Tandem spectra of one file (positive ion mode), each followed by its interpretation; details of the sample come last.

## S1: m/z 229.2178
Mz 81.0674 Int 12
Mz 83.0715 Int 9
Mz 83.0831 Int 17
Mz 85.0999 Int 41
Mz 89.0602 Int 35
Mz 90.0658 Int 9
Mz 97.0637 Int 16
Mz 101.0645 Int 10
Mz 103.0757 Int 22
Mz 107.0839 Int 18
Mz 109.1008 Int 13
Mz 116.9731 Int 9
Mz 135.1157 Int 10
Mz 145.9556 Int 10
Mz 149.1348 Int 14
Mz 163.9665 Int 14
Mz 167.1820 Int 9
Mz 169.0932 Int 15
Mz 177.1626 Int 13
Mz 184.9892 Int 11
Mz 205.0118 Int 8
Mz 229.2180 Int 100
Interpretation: Composition C14H29O2+; not identified further. RT = 391 s

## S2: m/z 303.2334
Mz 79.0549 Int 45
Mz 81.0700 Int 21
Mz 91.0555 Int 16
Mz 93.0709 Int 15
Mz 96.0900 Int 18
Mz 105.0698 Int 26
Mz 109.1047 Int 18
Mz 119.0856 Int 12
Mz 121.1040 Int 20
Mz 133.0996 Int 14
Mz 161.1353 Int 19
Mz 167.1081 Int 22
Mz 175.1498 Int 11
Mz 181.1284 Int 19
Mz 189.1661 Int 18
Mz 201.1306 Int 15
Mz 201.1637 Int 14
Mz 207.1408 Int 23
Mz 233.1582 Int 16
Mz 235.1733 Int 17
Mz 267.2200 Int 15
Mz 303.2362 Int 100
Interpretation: Composition C20H31O2+; not identified further. RT = 387 s

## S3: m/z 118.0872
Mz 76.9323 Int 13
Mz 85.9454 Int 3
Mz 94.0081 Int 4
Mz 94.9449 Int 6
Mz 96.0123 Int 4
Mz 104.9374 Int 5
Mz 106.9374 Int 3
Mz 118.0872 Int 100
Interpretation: Composition C5H12NO2+; not identified further. A better scan would help confirm this. RT = 393 s

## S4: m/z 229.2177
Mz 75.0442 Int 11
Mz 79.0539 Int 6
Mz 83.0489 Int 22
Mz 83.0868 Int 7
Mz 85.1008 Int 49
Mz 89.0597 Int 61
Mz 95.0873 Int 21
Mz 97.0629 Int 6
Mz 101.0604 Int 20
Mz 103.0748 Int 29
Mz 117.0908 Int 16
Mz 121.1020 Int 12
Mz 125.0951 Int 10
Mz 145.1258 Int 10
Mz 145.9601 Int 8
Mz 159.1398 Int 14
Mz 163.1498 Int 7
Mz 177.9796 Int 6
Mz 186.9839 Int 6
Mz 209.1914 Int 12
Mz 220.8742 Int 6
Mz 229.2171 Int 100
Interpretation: Ion C14H29O2+, likely [M+H]+ of C14H28O2; structure open. RT = 390 s.
Peaks:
- 75.0442 C3H7O2+
- 79.0539 C6H7+
- 83.0489 C5H7O+
- 83.0868 C6H11+
- 85.1008 C6H13+
- 95.0873 C7H11+
- 101.0604 C5H9O2+
- 117.0908 C6H13O2+
- 121.1020 C9H13+
- 159.1398 C9H19O2+ (C5H10 lost)
- 163.1498 C12H19+ (C2H10O2 lost)
- 229.2171 C14H29O2+ (precursor)

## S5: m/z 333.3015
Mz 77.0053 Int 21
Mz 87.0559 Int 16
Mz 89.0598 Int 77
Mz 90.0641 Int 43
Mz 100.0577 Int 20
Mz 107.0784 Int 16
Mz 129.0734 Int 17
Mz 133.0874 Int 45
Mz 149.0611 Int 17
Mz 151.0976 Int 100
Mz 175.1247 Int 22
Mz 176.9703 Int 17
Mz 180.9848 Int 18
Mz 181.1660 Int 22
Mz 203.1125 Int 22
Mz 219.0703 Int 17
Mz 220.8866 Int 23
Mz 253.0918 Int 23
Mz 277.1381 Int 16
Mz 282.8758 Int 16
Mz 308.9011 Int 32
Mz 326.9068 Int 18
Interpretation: Ion C19H41O4+, likely [M+H]+ of C19H40O4; structure open. Much of the strong signal is not assigned to this ion. RT = 380 s

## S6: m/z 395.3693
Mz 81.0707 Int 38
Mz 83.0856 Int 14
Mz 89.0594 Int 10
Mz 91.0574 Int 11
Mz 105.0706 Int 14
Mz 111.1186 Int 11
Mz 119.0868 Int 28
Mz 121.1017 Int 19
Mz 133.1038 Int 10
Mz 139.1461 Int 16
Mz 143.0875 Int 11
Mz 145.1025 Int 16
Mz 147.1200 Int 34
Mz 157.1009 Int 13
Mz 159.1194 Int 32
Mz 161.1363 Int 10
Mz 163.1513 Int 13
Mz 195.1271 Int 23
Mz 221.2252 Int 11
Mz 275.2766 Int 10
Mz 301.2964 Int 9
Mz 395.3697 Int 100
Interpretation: Tentative composition C29H47+. RT = 393 s

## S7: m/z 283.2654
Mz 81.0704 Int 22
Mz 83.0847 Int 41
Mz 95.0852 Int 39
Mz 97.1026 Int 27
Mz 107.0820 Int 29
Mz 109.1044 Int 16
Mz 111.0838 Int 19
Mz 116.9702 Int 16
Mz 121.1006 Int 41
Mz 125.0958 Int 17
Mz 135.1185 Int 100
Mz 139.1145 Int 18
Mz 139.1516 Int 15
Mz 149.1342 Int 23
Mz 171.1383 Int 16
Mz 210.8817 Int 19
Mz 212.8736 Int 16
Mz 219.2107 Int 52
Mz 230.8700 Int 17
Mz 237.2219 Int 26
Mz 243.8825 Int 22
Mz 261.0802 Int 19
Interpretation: A weak lead: FA 16:1 ethyl ester, C18H34O2, [M+H]+. RT = 394 s

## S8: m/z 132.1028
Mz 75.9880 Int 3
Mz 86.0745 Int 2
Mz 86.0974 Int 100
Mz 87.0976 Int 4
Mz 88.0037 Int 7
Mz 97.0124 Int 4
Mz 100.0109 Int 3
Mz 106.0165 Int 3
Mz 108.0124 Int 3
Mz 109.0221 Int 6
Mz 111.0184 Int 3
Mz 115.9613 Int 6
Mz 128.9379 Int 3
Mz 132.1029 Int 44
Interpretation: [M+H]+ of C6H13NO2; a weak lead is Leucine, CC(C)CC(N)C(=O)O or something close to it. Likely class: Carboxylic acids and derivatives. RT = 392 s.
Peaks:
- 86.0974 C5H12N+ (CH2O2 lost)
- 132.1029 C6H14NO2+ (precursor)
Possible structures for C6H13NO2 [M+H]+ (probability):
- Leucine, CC(C)CC(N)C(=O)O (52%)
- Isoleucine, CCC(C)C(N)C(=O)O (7%)
- not listed (41%)

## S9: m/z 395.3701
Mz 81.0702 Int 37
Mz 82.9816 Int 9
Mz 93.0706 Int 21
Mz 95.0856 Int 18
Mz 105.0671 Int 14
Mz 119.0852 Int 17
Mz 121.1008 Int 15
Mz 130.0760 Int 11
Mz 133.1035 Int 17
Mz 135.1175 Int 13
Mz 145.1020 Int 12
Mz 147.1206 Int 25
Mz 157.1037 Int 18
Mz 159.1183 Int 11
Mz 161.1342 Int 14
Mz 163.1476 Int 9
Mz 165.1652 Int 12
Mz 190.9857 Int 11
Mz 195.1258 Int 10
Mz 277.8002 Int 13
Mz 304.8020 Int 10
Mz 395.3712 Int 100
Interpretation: Composition C29H47+; not identified further. A better scan would help confirm this. RT = 394 s

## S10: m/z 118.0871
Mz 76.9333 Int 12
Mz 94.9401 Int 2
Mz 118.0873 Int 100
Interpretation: Tentative composition C5H12NO2+. A better scan would help confirm this. RT = 392 s

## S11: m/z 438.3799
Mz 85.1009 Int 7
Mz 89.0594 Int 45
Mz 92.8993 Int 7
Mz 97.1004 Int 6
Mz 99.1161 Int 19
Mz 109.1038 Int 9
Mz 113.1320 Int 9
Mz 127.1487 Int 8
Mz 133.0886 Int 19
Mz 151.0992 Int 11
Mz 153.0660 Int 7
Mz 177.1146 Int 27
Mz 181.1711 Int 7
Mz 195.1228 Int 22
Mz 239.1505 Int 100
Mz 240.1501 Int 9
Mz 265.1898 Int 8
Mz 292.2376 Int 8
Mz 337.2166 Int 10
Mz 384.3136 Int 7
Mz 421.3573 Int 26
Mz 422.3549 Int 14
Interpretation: Ion C23H52NO6+, likely [M+NH4]+ of C23H48O6; structure open. A better scan would help confirm this. RT = 386 s.
Peaks:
- 85.1009 C6H13+
- 127.1487 C9H19+
- 151.0992 C9H13NO+•
- 195.1228 C8H19O5+
- 239.1505 C10H23O6+
- 421.3573 C23H49O6+ (NH3 lost)
Possible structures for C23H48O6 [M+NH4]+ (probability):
- 2-[2-[2-[2-(2-tridecoxyethoxy)ethoxy]ethoxy]ethoxy]ethanol, CCCCCCCCCCCCCOCCOCCOCCOCCOCCO (31%)
- not listed (69%)

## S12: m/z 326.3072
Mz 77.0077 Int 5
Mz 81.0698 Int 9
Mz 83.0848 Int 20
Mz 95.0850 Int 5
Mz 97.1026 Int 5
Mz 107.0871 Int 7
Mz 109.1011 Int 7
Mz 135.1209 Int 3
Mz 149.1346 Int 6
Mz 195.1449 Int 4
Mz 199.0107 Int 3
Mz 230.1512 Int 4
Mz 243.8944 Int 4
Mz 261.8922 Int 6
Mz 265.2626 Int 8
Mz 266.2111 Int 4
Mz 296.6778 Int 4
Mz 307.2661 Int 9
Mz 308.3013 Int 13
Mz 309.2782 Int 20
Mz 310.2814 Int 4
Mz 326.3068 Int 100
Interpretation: Composition C20H40NO2+; not identified further. RT = 387 s

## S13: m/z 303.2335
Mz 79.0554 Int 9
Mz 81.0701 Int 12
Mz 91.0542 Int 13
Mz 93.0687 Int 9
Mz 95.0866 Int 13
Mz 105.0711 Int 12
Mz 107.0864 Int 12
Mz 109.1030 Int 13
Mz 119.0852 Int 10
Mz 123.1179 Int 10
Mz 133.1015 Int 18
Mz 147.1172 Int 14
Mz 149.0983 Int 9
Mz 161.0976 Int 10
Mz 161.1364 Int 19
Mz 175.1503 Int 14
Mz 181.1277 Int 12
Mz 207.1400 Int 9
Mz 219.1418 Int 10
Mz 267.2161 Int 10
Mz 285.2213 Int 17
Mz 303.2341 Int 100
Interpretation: Composition C20H31O2+; not identified further. RT = 386 s.
Peaks:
- 79.0554 C6H7+
- 81.0701 C6H9+
- 91.0542 C7H7+
- 95.0866 C7H11+
- 105.0711 C8H9+
- 107.0864 C8H11+
- 109.1030 C8H13+
- 119.0852 C9H11+
- 123.1179 C9H15+
- 133.1015 C10H13+
- 147.1172 C11H15+
- 161.0976 C11H13O+
- 175.1503 C13H19+
- 207.1400 C13H19O2+ (C7H12 lost)
- 285.2213 C20H29O+ (H2O lost)
- 303.2341 C20H31O2+ (precursor)

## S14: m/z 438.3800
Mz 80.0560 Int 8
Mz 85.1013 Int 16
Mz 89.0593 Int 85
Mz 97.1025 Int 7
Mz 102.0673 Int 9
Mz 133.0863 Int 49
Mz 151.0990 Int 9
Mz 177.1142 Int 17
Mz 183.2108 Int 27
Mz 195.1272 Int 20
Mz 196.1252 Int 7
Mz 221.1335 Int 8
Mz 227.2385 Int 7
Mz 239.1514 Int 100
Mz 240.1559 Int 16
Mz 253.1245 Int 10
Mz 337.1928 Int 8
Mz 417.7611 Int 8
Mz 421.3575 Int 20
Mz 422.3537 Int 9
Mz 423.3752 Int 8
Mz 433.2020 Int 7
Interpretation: Tentative composition C23H52NO6+. RT = 383 s.
Peaks:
- 85.1013 C6H13+
- 97.1025 C7H13+
- 183.2108 C13H27+
- 227.2385 C15H31O+
- 239.1514 C10H23O6+
- 421.3575 C23H49O6+ (NH3 lost)
Possible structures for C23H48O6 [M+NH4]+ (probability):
- 2-[2-[2-[2-(2-tridecoxyethoxy)ethoxy]ethoxy]ethoxy]ethanol, CCCCCCCCCCCCCOCCOCCOCCOCCOCCO (10%)
- not listed (90%)

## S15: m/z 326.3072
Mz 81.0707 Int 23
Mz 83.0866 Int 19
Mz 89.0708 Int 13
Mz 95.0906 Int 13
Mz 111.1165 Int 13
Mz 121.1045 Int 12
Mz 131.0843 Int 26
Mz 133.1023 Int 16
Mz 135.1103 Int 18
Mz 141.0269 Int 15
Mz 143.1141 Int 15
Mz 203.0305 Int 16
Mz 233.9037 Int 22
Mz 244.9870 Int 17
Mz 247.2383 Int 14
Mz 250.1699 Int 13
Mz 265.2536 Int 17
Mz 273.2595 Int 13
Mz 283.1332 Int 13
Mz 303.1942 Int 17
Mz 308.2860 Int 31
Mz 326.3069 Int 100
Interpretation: Tentative composition C20H40NO2+. Much of the strong signal is not assigned to this ion. RT = 389 s

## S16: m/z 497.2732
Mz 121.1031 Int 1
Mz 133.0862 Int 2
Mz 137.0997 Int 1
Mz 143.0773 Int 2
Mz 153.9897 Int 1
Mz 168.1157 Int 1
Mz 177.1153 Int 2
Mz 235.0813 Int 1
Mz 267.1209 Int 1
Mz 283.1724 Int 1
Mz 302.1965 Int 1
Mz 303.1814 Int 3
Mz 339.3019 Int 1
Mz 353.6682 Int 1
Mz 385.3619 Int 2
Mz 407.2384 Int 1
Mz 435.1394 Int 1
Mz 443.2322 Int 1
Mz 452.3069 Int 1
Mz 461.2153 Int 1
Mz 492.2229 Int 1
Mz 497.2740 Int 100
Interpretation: Tentative composition C24H42NaO9+. Another ion of the same compound would help confirm this. RT = 389 s

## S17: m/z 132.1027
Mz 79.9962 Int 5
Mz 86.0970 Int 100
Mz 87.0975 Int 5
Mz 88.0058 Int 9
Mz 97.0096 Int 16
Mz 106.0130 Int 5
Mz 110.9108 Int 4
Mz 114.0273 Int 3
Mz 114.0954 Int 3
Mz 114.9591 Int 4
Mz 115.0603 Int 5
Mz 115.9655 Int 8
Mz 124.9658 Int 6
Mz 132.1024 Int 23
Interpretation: [M+H]+ of C6H13NO2; a weak lead is Leucine, CC(C)CC(N)C(=O)O or something close to it. RT = 393 s.
Peaks:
- 86.0970 C5H12N+ (CH2O2 lost)
- 132.1024 C6H14NO2+ (precursor)
Possible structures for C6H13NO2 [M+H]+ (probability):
- Leucine, CC(C)CC(N)C(=O)O (52%)
- Isoleucine, CCC(C)C(N)C(=O)O (7%)
- not listed (41%)

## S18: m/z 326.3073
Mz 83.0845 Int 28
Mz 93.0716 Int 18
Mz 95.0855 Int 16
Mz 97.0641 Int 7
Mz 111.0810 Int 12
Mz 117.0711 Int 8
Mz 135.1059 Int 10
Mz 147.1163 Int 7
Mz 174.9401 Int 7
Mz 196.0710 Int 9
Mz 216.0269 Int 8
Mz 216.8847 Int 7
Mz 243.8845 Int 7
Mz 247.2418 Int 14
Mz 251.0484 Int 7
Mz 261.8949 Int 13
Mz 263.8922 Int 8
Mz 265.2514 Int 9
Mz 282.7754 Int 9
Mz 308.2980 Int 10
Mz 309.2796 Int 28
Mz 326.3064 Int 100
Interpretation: Composition C20H40NO2+; not identified further. RT = 387 s

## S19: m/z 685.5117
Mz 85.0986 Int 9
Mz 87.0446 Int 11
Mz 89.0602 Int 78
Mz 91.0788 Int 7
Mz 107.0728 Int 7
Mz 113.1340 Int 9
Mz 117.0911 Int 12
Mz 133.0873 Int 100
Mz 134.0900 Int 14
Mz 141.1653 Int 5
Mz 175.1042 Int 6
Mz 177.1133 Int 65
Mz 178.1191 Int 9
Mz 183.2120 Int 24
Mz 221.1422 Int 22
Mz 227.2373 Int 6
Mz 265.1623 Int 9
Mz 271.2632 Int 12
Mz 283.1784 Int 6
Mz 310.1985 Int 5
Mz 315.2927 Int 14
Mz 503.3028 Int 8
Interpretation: [M+H]+ of C35H72O12; a weak lead is CCCCCCCCCCCCCOCCOCCOCCOCCOCCOCCOCCOCCOCCOCCOCCO or something close to it. Likely class: Organooxygen compounds. RT = 379 s.
Peaks:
- 87.0446 C4H7O2+
- 89.0602 C4H9O2+
- 113.1340 C8H17+
- 117.0911 C6H13O2+
- 133.0873 C6H13O3+
- 141.1653 C10H21+
- 177.1133 C8H17O4+
- 183.2120 C13H27+
- 227.2373 C15H31O+
- 265.1623 C19H21O+
- 271.2632 C17H35O2+
- 283.1784 C12H27O7+
- 315.2927 C19H39O3+
Possible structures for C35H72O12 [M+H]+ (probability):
- CCCCCCCCCCCCCOCCOCCOCCOCCOCCOCCOCCOCCOCCOCCOCCO (37%)
- CC(C)CCCCCCCCCCOCCOCCOCCOCCOCCOCCOCCOCCOCCOCCOCCO (4%)
- not listed (59%)

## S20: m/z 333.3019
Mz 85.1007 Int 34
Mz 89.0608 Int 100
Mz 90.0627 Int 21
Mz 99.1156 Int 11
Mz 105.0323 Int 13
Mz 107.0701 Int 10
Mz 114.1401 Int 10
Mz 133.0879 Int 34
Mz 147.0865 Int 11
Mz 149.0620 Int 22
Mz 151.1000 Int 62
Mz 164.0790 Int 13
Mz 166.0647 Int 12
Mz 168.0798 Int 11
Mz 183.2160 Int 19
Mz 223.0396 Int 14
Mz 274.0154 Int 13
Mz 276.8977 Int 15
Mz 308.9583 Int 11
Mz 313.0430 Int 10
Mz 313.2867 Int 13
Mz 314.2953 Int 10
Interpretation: Ion C19H41O4+, likely [M+H]+ of C19H40O4; structure open. Much of the strong signal is not assigned to this ion. RT = 379 s

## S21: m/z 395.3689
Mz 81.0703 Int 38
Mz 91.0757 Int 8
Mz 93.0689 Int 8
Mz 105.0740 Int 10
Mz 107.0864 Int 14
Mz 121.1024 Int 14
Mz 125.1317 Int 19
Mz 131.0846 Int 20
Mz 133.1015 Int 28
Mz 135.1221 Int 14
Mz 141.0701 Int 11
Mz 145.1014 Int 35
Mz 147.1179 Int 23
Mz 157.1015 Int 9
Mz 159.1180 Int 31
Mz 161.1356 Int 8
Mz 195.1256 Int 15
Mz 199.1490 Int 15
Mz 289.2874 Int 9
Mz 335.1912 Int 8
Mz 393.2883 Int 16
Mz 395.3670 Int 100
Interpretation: Tentative composition C29H47+. RT = 391 s

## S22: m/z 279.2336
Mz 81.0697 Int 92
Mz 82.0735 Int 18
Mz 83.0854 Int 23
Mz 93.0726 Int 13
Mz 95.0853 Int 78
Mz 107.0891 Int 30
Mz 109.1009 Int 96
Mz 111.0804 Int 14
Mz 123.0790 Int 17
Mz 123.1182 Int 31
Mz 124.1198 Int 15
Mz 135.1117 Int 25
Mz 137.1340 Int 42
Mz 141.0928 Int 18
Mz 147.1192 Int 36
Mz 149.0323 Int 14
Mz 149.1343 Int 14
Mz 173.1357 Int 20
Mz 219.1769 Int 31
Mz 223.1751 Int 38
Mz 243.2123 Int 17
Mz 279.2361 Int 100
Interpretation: Mass differences fit 2 H2O to 243.2123. Formula candidates: C18H31O2+, score 0.53. If C18H31O2+: assigned ions: 243.2123 C18H27+, 219.1769 C15H23O+, 149.1343 C11H17+, 141.0928 C8H13O2+, 137.1340 C10H17+, 123.1182 C9H15+, 111.0804 C7H11O+, 109.1009 C8H13+, 95.0853 C7H11+, 83.0854 C6H11+, 81.0697 C6H9+. RT = 388 s

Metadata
Source: Homo sapiens
MS platform: maXis
Study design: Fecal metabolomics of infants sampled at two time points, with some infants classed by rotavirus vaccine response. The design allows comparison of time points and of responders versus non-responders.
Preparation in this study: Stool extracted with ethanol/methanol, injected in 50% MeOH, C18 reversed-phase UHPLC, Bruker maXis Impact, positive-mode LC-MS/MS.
Sample: material: stool; clinical group: rotavirus vaccine responder; extract: ethanol extraction; recent antibiotic use: <1 week
Title: CMI - UVA Fecal Metabolomics 10.11.2018
Repository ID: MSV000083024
